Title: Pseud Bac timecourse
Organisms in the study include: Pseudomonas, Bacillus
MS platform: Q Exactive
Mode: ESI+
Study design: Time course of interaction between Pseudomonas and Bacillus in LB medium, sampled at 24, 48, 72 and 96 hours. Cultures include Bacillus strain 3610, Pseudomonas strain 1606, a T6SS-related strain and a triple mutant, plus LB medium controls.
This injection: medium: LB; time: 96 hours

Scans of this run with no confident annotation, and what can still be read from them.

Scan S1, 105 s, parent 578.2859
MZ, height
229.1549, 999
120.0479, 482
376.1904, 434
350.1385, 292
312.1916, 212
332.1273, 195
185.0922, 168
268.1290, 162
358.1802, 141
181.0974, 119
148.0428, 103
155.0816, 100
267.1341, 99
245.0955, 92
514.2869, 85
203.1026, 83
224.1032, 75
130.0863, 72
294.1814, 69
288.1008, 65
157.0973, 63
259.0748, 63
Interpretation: Best ion formula, uncertain: C24H44N5O9S+.
Annotated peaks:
120.0479: C4H10NOS+
130.0863: C6H12NO2+
148.0428: C5H10NO2S+
155.0816: C7H11N2O2+
157.0973: C7H13N2O2+
181.0974: C9H13N2O2+
185.0922: C8H13N2O3+
203.1026: C8H15N2O4+
224.1032: C10H14N3O3+
229.1549: C11H21N2O3+
267.1341: C13H19N2O4+
268.1290: C12H18N3O4+
294.1814: C15H24N3O3+
312.1916: C15H26N3O4+
332.1273: C13H22N3O5S+
350.1385: C13H24N3O6S+
358.1802: C16H28N3O4S+
376.1904: C16H30N3O5S+
514.2869: C23H40N5O8+

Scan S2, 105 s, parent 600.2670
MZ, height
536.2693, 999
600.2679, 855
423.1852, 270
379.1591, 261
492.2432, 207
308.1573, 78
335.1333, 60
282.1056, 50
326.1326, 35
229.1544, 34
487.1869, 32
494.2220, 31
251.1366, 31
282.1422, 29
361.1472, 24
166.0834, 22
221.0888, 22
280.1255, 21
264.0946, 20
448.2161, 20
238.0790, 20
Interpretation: Likely formula C24H43N5O9S ([M+Na]+, ion C24H43N5NaO9S+). This ion alone may not settle the call.
Annotated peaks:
492.2432: C21H35N5NaO7+
536.2693: C23H39N5NaO8+
600.2679: C24H43N5NaO9S+ (precursor)

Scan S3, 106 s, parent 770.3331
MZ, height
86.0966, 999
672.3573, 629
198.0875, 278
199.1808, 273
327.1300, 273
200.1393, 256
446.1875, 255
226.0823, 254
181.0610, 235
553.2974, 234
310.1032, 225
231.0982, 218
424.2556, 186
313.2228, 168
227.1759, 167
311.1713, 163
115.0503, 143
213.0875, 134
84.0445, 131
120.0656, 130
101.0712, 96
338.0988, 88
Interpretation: Likely formula C29H52N7O15P ([M+H]+, ion C29H53N7O15P+).
Annotated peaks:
84.0445: C4H6NO+
86.0966: C5H12N+
101.0712: C4H9N2O+
115.0503: C4H7N2O2+
120.0656: C4H10NO3+
181.0610: C8H9N2O3+
198.0875: C8H12N3O3+
199.1808: C11H23N2O+
226.0823: C9H12N3O4+
227.1759: C12H23N2O2+
313.2228: C15H29N4O3+
672.3573: C29H50N7O11+

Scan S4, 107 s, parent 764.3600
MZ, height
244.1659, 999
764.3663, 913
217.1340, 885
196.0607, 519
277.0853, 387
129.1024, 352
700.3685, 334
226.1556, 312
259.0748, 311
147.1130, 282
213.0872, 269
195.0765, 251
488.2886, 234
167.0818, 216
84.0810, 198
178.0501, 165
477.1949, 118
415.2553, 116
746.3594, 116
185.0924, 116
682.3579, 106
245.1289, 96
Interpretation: Small ions: 167.0818 C8H11N2O2+, 147.1130 C6H15N2O2+, 129.1024 C6H13N2O+, 84.0810 C5H10N+. Commonly read as 84.0810 (lysine or pipecolate immonium), though other structures fit.

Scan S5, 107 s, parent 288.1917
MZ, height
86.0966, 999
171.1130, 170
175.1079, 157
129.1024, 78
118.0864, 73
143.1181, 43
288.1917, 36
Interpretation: [M+H]+ of C13H25N3O4; a weak lead is Ile-Gly-Val, CCC(C)C(N)C(=O)NCC(=O)NC(C(=O)O)C(C)C or something close to it. Class: Polypeptides.
Structure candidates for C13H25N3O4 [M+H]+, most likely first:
Ile-Gly-Val, CCC(C)C(N)C(=O)NCC(=O)NC(C(=O)O)C(C)C (0.57)
Leu-Gly-Val, CC(C)CC(N)C(=O)NCC(=O)NC(C(=O)O)C(C)C (0.06)
something else (0.37)
Annotated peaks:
86.0966: C5H12N+
118.0864: C5H12NO2+
129.1024: C6H13N2O+
143.1181: C7H15N2O+
171.1130: C8H15N2O2+
175.1079: C7H15N2O3+
288.1917: C13H26N3O4+ (precursor)

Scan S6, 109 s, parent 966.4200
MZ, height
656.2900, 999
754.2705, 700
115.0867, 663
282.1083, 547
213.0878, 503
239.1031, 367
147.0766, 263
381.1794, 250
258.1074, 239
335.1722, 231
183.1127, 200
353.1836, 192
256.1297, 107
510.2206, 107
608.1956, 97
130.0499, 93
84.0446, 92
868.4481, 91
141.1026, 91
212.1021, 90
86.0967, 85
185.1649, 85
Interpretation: Small ions: 147.0766 C5H11N2O3+, 141.1026 C7H13N2O+, 130.0499 C5H8NO3+, 115.0867 C5H11N2O+, 86.0967 C5H12N+, 84.0446 C4H6NO+.

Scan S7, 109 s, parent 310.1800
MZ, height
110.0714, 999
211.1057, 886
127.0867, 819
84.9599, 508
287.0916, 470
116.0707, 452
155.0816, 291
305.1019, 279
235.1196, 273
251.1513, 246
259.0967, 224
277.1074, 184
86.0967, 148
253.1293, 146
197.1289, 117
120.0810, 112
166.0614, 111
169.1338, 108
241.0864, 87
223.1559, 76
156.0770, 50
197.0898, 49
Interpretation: Small ions: 120.0810 C8H10N+, 116.0707 C5H10NO2+, 110.0714 C5H8N3+, 86.0967 C5H12N+. Commonly read as 110.0714 (histidine immonium), though other structures fit.

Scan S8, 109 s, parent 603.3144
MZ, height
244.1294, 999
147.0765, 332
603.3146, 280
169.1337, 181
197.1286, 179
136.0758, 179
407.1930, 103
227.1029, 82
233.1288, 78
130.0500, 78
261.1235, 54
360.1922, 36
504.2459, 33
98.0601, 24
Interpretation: [M+H]+ of C29H42N6O8; probably CC(C)C(N)C(=O)N1CCCC1C(=O)NC(Cc1ccc(O)cc1)C(=O)N1CCCC1C(=O)NC(CCC(N)=O)C(=O)O or a near isomer.
Structure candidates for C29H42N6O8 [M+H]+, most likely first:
CC(C)C(N)C(=O)N1CCCC1C(=O)NC(Cc1ccc(O)cc1)C(=O)N1CCCC1C(=O)NC(CCC(N)=O)C(=O)O (0.78)
something else (0.22)
Annotated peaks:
130.0500: C5H8NO3+
136.0758: C8H10NO+
147.0765: C5H11N2O3+
169.1337: C9H17N2O+
197.1286: C10H17N2O2+
227.1029: C10H15N2O4+
233.1288: C13H17N2O2+
244.1294: C10H18N3O4+
261.1235: C14H17N2O3+
407.1930: C19H27N4O6+
603.3146: C29H43N6O8+ (precursor)

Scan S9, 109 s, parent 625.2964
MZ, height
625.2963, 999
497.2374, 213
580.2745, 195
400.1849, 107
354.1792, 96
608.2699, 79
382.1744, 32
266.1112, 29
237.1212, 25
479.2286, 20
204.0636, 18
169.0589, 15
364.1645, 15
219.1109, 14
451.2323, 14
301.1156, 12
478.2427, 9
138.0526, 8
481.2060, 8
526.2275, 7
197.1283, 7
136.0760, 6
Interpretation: [M+Na]+ of C29H42N6O8; a weak lead is CC(C)C(N)C(=O)N1CCCC1C(=O)NC(Cc1ccc(O)cc1)C(=O)N1CCCC1C(=O)NC(CCC(N)=O)C(=O)O or something close to it.
Structure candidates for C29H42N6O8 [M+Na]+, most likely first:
CC(C)C(N)C(=O)N1CCCC1C(=O)NC(Cc1ccc(O)cc1)C(=O)N1CCCC1C(=O)NC(CCC(N)=O)C(=O)O (0.53)
CC(C)C(NC(=O)C1CCCN1)C(=O)NC(Cc1ccc(O)cc1)C(=O)N1CCCC1C(=O)NC(CCC(N)=O)C(=O)O (in silico) (0.03)
something else (0.44)
Annotated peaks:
169.0589: C5H10N2NaO3+
204.0636: C9H11NNaO3+
219.1109: C10H16N2NaO2+
237.1212: C10H18N2NaO3+
266.1112: C10H17N3NaO4+
354.1792: C18H25N3NaO3+
382.1744: C19H25N3NaO4+
400.1849: C19H27N3NaO5+
580.2745: C28H39N5NaO7+
608.2699: C29H39N5NaO8+
625.2963: C29H42N6NaO8+ (precursor)

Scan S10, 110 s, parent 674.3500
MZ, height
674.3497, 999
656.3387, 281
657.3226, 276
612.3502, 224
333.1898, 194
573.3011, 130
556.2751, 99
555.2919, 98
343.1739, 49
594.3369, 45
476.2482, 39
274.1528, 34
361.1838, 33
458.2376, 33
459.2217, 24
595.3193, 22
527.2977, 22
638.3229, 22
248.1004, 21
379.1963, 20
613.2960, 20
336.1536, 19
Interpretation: Best ion formula, uncertain: C30H49N7NaO9+.
Annotated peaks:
248.1004: C10H15N3NaO3+
274.1528: C13H21N3NaO2+
612.3502: C29H47N7NaO6+
613.2960: C28H42N6NaO8+
656.3387: C30H47N7NaO8+
657.3226: C30H46N6NaO9+
674.3497: C30H49N7NaO9+ (precursor)

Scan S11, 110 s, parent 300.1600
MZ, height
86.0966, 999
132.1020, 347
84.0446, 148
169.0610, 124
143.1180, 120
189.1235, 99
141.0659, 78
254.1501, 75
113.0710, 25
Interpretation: Formula candidates: C18H22NO3+, score 0.82. Top candidate: [M+H]+ of C18H21NO3. Under C18H22NO3+: peaks explained: 132.1020 C6H14NO2+, 86.0966 C5H12N+, 84.0446 C4H6NO+.

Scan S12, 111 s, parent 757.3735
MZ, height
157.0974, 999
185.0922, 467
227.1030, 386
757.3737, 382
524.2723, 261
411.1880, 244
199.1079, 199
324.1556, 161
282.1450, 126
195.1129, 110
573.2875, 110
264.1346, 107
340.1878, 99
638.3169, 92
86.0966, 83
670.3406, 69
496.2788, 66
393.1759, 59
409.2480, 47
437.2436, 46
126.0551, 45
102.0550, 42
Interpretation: Likely formula C32H52N8O13 ([M+H]+, ion C32H53N8O13+).
Annotated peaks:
86.0966: C5H12N+
102.0550: C4H8NO2+
126.0551: C6H8NO2+
157.0974: C7H13N2O2+
185.0922: C8H13N2O3+
195.1129: C10H15N2O2+
199.1079: C9H15N2O3+
227.1030: C10H15N2O4+
264.1346: C13H18N3O3+
282.1450: C13H20N3O4+
409.2480: C25H33N2O3+
437.2436: C26H33N2O4+
573.2875: C24H41N6O10+
670.3406: C29H48N7O11+
757.3737: C32H53N8O13+ (precursor)

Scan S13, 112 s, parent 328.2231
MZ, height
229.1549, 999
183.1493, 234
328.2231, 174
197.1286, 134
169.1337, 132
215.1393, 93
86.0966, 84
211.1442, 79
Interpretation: Likely formula C16H29N3O4 ([M+H]+, ion C16H30N3O4+). Class: Carboxylic acids and derivatives.
Structure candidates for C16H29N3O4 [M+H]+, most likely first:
Diprotin B, CC(C)CC(NC(=O)C1CCCN1C(=O)C(N)C(C)C)C(=O)O (0.19)
CCC(C)C(NC(=O)C1CCCN1C(=O)C(N)C(C)C)C(=O)O (0.09)
something else (0.72)
Annotated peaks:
86.0966: C5H12N+
169.1337: C9H17N2O+
183.1493: C10H19N2O+
197.1286: C10H17N2O2+
211.1442: C11H19N2O2+
215.1393: C10H19N2O3+
229.1549: C11H21N2O3+
328.2231: C16H30N3O4+ (precursor)

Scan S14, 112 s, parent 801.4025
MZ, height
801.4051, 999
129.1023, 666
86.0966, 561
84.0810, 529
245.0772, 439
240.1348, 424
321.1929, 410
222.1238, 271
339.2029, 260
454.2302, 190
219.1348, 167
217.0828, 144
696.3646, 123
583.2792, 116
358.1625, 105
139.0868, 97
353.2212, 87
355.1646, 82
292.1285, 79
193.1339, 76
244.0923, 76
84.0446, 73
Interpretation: Small ions: 139.0868 C7H11N2O+, 129.1023 C6H13N2O+, 86.0966 C5H12N+, 84.0810 C5H10N+, 84.0446 C4H6NO+. Commonly read as 86.0966 (leucine or isoleucine immonium), 84.0810 (lysine or pipecolate immonium), though other structures fit.

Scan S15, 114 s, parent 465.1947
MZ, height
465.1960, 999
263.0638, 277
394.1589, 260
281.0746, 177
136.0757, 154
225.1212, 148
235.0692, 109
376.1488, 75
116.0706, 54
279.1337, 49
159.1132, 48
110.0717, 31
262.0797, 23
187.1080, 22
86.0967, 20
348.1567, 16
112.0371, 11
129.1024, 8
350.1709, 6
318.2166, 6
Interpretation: Likely formula C19H30N4O8 ([M+Na]+, ion C19H30N4NaO8+).
Annotated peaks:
86.0967: C5H12N+
110.0717: C5H8N3+
112.0371: C3H7NNaO2+
116.0706: C5H10NO2+
136.0757: C8H10NO+
159.1132: C7H15N2O2+
187.1080: C8H15N2O3+
225.1212: C9H18N2NaO3+
235.0692: C9H12N2NaO4+
262.0797: C10H13N3NaO4+
263.0638: C10H12N2NaO5+
279.1337: C14H19N2O4+
281.0746: C10H14N2NaO6+
348.1567: C17H22N3O5+
376.1488: C16H23N3NaO6+
394.1589: C16H25N3NaO7+
465.1960: C19H30N4NaO8+ (precursor)

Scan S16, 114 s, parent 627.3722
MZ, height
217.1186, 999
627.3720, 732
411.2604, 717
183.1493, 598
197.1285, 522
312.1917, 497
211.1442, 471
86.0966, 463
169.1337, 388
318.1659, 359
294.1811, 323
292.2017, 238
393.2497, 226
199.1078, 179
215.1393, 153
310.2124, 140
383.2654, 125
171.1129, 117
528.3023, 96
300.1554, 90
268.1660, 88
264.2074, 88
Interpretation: [M+H]+ of C29H50N6O9; a weak lead is CCC(C)C(NC(=O)C1CCCN1C(=O)C(N)C(C)C)C(=O)NC(C(=O)N1CCCC1C(=O)NC(C(=O)O)C(C)O)C(C)O or something close to it. Class: Polypeptides.
Structure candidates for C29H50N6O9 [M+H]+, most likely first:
CCC(C)C(NC(=O)C1CCCN1C(=O)C(N)C(C)C)C(=O)NC(C(=O)N1CCCC1C(=O)NC(C(=O)O)C(C)O)C(C)O (0.26)
CC(C)CC(NC(=O)C1CCCN1C(=O)C(N)C(C)C)C(=O)NC(C(=O)N1CCCC1C(=O)NC(C(=O)O)C(C)O)C(C)O (in silico) (0.06)
something else (0.68)
Annotated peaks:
86.0966: C5H12N+
169.1337: C9H17N2O+
171.1129: C8H15N2O2+
183.1493: C10H19N2O+
197.1285: C10H17N2O2+
199.1078: C9H15N2O3+
211.1442: C11H19N2O2+
215.1393: C10H19N2O3+
217.1186: C9H17N2O4+
264.2074: C15H26N3O+
268.1660: C13H22N3O3+
292.2017: C16H26N3O2+
294.1811: C15H24N3O3+
300.1554: C13H22N3O5+
310.2124: C16H28N3O3+
312.1917: C15H26N3O4+
318.1659: C13H24N3O6+
528.3023: C24H42N5O8+
627.3720: C29H51N6O9+ (precursor)

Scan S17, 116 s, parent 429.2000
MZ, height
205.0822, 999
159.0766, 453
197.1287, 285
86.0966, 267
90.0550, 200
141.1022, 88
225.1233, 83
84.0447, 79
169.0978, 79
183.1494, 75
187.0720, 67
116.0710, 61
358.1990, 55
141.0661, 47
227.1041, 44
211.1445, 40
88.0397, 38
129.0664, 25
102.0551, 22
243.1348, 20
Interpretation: Likely formula C18H28N4O8 ([M+H]+, ion C18H29N4O8+).
Annotated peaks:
84.0447: C4H6NO+
86.0966: C5H12N+
90.0550: C3H8NO2+
116.0710: C5H10NO2+
141.0661: C6H9N2O2+
141.1022: C7H13N2O+
159.0766: C6H11N2O3+
169.0978: C8H13N2O2+
183.1494: C10H19N2O+
187.0720: C7H11N2O4+
197.1287: C10H17N2O2+
205.0822: C7H13N2O5+
211.1445: C11H19N2O2+
225.1233: C11H17N2O3+
358.1990: C16H28N3O6+

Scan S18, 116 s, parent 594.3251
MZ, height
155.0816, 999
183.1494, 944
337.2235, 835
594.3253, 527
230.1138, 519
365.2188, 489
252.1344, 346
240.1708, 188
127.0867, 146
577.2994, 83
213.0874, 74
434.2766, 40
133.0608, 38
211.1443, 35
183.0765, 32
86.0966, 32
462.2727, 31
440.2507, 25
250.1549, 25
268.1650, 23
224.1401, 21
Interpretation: [M+H]+ of C27H43N7O8; a weak lead is CCC(C)C(NC(=O)C1CCCN1C(=O)CNC(=O)C1CCCN1)C(=O)N1CCCC1C(=O)NC(CC(N)=O)C(=O)O or something close to it.
Structure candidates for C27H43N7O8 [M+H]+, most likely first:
CCC(C)C(NC(=O)C1CCCN1C(=O)CNC(=O)C1CCCN1)C(=O)N1CCCC1C(=O)NC(CC(N)=O)C(=O)O (0.70)
CC(C)CC(NC(=O)C1CCCN1C(=O)CNC(=O)C1CCCN1)C(=O)N1CCCC1C(=O)NC(CC(N)=O)C(=O)O (in silico) (0.04)
something else (0.26)
Annotated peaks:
127.0867: C6H11N2O+
155.0816: C7H11N2O2+
183.1494: C10H19N2O+
213.0874: C9H13N2O4+
230.1138: C9H16N3O4+
240.1708: C12H22N3O2+
252.1344: C12H18N3O3+
365.2188: C18H29N4O4+
577.2994: C27H41N6O8+
594.3253: C27H44N7O8+ (precursor)

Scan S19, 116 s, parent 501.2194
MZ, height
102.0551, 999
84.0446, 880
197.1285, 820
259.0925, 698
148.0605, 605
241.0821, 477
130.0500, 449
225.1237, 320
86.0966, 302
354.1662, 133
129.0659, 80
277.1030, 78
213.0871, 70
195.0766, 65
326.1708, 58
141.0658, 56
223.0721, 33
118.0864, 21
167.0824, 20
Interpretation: Likely formula C21H32N4O10 ([M+H]+, ion C21H33N4O10+).
Structure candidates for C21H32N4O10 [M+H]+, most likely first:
CC(C)CC(NC(=O)C1CCC(=O)N1)C(=O)NC(CCC(=O)O)C(=O)NC(CCC(=O)O)C(=O)O (in silico) (0.13)
CCC(C)C(NC(=O)C1CCC(=O)N1)C(=O)NC(CCC(=O)O)C(=O)NC(CCC(=O)O)C(=O)O (in silico) (0.05)
something else (0.82)
Annotated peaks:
84.0446: C4H6NO+
86.0966: C5H12N+
102.0551: C4H8NO2+
129.0659: C5H9N2O2+
130.0500: C5H8NO3+
141.0658: C6H9N2O2+
148.0605: C5H10NO4+
195.0766: C9H11N2O3+
197.1285: C10H17N2O2+
213.0871: C9H13N2O4+
225.1237: C11H17N2O3+
241.0821: C10H13N2O5+
259.0925: C10H15N2O6+
277.1030: C10H17N2O7+
326.1708: C15H24N3O5+
354.1662: C16H24N3O6+

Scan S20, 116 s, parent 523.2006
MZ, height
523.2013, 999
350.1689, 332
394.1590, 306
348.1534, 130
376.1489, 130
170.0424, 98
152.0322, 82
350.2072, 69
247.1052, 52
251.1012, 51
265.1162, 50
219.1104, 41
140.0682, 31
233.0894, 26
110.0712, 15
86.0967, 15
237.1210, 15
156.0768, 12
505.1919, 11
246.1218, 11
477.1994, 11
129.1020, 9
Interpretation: Best ion formula, uncertain: C21H32N4NaO10+.
Structure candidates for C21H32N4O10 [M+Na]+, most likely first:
CC(C)C(NC(=O)C1CCCN1C=O)C(=O)NC(CCC(=O)O)C(=O)NC(CCC(=O)O)C(=O)O (in silico) (0.05)
CCC(C)C(NC(=O)C1CCC(=O)N1)C(=O)NC(CCC(=O)O)C(=O)NC(CCC(=O)O)C(=O)O (in silico) (0.05)
CC(C)CC(NC(=O)C1CCC(=O)N1)C(=O)NC(CCC(=O)O)C(=O)NC(CCC(=O)O)C(=O)O (in silico) (0.04)
something else (0.86)
Annotated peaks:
86.0967: C5H12N+
110.0712: C5H8N3+
140.0682: C5H11NNaO2+
152.0322: C5H7NNaO3+
170.0424: C5H9NNaO4+
219.1104: C10H16N2NaO2+
233.0894: C10H14N2NaO3+
237.1210: C10H18N2NaO3+
247.1052: C11H16N2NaO3+
251.1012: C10H16N2NaO4+
265.1162: C11H18N2NaO4+
348.1534: C15H23N3NaO5+
350.1689: C15H25N3NaO5+
350.2072: C18H28N3O4+
394.1590: C16H25N3NaO7+
523.2013: C21H32N4NaO10+ (precursor)

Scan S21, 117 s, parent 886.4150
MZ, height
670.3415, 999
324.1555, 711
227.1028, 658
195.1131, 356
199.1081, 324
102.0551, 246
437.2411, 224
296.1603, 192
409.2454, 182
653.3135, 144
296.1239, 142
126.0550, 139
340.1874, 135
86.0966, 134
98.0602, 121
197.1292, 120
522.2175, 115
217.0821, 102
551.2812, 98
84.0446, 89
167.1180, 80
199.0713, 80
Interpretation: Small ions: 167.1180 C9H15N2O+, 126.0550 C6H8NO2+, 102.0551 C4H8NO2+, 98.0602 C5H8NO+, 86.0966 C5H12N+, 84.0446 C4H6NO+.

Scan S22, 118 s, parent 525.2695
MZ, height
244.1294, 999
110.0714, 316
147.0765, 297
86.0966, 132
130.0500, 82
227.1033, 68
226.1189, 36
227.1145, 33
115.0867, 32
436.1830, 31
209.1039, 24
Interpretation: Likely formula C23H36N6O8 ([M+H]+, ion C23H37N6O8+). Class: Polypeptides.
Structure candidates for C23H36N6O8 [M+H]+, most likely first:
CC(C)CC(NC(=O)CNC(=O)C1CCC(=O)N1)C(=O)N1CCCC1C(=O)NC(CCC(N)=O)C(=O)O (in silico) (0.06)
CCC(C)C(NC(=O)CNC(=O)C1CCC(=O)N1)C(=O)N1CCCC1C(=O)NC(CCC(N)=O)C(=O)O (in silico) (0.04)
something else (0.90)
Annotated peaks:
86.0966: C5H12N+
110.0714: C5H8N3+
130.0500: C5H8NO3+
147.0765: C5H11N2O3+
244.1294: C10H18N3O4+
